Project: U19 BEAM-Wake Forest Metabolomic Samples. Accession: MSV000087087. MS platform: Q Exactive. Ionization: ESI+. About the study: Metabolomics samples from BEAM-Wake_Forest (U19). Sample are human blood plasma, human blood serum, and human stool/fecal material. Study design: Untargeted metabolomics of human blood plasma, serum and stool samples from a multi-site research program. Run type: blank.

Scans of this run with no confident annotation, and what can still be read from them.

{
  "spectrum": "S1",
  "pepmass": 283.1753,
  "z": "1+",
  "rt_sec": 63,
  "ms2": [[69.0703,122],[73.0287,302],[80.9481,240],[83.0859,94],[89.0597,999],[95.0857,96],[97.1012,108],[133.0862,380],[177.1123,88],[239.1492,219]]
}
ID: [M+H]+ of C12H26O7; probably Hexaethylene glycol, OCCOCCOCCOCCOCCOCCO or a near isomer. Likely class: Organooxygen compounds.
Assigned peaks: m/z 239.1492 C10H23O6+ (loss of C2H4O); m/z 177.1123 C8H17O4+; m/z 133.0862 C6H13O3+; m/z 97.1012 C7H13+; m/z 95.0857 C7H11+; m/z 89.0597 C4H9O2+; m/z 83.0859 C6H11+; m/z 73.0287 C3H5O2+; m/z 69.0703 C5H9+
Candidates for C12H26O7 [M+H]+, with the chance of each: Hexaethylene glycol, OCCOCCOCCOCCOCCOCCO 0.43; not listed 0.57

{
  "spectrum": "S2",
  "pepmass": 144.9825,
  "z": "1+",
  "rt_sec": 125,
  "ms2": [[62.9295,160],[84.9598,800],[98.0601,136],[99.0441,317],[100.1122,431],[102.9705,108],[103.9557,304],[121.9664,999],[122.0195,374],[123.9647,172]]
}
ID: Reads as inorganic or metal-containing ion. This scan alone may not settle the call.

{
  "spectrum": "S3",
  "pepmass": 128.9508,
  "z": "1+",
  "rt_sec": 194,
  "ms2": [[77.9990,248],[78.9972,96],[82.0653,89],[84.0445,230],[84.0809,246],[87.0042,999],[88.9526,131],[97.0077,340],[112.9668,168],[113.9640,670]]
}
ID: No formula scored well. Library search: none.

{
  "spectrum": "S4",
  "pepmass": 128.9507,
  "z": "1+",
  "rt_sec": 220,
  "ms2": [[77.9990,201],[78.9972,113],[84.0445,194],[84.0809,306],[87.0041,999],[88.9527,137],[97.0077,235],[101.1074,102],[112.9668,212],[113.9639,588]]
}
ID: No formula scored well. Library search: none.

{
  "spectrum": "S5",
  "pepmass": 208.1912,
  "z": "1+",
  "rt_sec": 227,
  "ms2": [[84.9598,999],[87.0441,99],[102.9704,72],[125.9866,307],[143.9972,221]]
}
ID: Best ion formula, uncertain: C10H26NO3+. This scan alone may not settle the call. Some main peaks are unassigned, so the spectrum may be mixed.

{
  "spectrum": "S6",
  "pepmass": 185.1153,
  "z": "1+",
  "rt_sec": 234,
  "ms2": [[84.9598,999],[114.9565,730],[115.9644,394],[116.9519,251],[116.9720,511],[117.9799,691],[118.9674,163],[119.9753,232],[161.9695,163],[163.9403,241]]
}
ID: Reads as inorganic or metal-containing ion.

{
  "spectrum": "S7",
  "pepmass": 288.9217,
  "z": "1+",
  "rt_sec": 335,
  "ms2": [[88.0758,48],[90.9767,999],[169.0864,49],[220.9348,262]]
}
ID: Reads as inorganic or metal-containing ion.

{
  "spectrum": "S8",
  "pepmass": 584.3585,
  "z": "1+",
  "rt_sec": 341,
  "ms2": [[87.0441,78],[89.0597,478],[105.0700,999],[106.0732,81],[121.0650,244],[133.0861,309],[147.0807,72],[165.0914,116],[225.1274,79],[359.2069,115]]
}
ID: Formula candidates: C34H50NO7+ (score 0.75, explains 67%). If C34H50NO7+: fragment formulas: 359.2069 C18H31O7+, 225.1274 C16H17O+, 165.0914 C10H13O2+, 147.0807 C10H11O+, 121.0650 C8H9O+, 105.0700 C8H9+, 87.0441 C4H7O2+. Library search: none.

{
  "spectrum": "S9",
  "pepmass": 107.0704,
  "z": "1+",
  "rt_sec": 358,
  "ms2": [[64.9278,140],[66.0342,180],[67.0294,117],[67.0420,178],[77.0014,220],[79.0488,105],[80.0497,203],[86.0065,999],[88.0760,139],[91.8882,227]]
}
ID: Composition C4H11O3+; not identified further. This scan alone may not settle the call. Some main peaks are unassigned, so the spectrum may be mixed.

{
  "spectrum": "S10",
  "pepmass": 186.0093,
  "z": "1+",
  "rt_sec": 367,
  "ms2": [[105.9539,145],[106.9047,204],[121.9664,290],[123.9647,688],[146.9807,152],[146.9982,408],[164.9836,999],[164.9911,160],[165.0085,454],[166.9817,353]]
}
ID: Reads as inorganic or metal-containing ion.

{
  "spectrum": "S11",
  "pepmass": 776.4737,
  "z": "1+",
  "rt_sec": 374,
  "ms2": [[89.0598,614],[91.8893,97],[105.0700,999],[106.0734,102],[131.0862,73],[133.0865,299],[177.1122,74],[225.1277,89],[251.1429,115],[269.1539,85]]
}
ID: Low-mass fragments fit 133.0865 C6H13O3+, 131.0862 C10H11+, 105.0700 C8H9+, 89.0598 C4H9O2+. Often a marker: 133.0865 (polyethylene glycol unit), 89.0598 (polyethylene glycol unit); isomers are possible. No formula scored well. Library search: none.

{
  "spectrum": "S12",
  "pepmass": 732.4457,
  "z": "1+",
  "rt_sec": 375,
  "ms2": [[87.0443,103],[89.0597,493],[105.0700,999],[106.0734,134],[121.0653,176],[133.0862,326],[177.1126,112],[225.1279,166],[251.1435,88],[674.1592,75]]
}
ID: Low-mass fragments fit 133.0862 C6H13O3+, 121.0653 C8H9O+, 105.0700 C8H9+, 89.0597 C4H9O2+, 87.0443 C4H7O2+. Often a marker: 133.0862 (polyethylene glycol unit), 89.0597 (polyethylene glycol unit); isomers are possible. No formula scored well. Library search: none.

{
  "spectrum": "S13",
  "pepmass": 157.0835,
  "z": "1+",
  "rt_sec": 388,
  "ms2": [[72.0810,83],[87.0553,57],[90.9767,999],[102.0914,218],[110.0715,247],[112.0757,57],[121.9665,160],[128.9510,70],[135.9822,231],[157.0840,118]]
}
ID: Composition C6H14NaO3+; not identified further. This ion alone may not settle the call. Some main peaks are unassigned, so the spectrum may be mixed.

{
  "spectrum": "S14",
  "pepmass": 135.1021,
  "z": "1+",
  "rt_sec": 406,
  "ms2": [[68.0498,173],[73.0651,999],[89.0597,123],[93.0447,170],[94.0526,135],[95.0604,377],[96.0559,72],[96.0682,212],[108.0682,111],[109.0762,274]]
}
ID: [M+H]+ of C6H14O3, probably 2-(2-Ethoxyethoxy)ethanol, CCOCCOCCO.

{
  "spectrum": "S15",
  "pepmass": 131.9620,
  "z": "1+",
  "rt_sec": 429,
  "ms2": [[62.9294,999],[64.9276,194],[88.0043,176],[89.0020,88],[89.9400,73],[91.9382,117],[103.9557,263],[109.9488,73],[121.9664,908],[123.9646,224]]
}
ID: Reads as inorganic or metal-containing ion.
